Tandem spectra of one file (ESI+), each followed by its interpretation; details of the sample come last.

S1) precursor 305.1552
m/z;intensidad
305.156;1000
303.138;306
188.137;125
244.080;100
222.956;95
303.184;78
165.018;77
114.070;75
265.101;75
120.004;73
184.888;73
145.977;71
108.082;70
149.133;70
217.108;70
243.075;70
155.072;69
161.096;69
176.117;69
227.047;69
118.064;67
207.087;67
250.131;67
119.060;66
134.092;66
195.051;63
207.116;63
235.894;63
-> Fragments with one fitting formula: 149.133 C11H17+, 108.082 C7H10N+. Eluted at 637 s.

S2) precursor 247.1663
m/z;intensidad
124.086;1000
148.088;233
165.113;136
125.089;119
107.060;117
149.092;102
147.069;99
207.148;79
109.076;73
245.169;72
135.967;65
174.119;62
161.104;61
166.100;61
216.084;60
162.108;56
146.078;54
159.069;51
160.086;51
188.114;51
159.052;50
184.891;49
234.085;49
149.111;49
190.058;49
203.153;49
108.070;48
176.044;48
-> Composition C12H19N6+; not identified further. This scan alone may not settle the call. Estimated probability 0.97. Eluted at 655 s.
Peaks: 165.113 C8H13N4+ loss of C4H6N2; 160.086 C9H10N3+ loss of C3H9N3; 148.088 C8H10N3+ loss of C4H9N3; 124.086 C6H10N3+; 109.076 C6H9N2+; 107.060 C6H7N2+

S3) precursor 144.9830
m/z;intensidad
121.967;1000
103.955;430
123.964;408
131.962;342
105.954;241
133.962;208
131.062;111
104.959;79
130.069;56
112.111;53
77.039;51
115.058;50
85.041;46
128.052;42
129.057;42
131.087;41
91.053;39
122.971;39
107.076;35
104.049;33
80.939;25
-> Reads as inorganic or metal-containing ion. Estimated probability 0.80. Eluted at 660 s.

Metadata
Organisms in the study include: Homo sapiens, Rattus norvegicus
Acquired on: maXis
Preparation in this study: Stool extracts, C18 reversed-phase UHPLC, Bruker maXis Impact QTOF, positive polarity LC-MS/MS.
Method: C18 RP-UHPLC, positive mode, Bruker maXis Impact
Material: stool
Study: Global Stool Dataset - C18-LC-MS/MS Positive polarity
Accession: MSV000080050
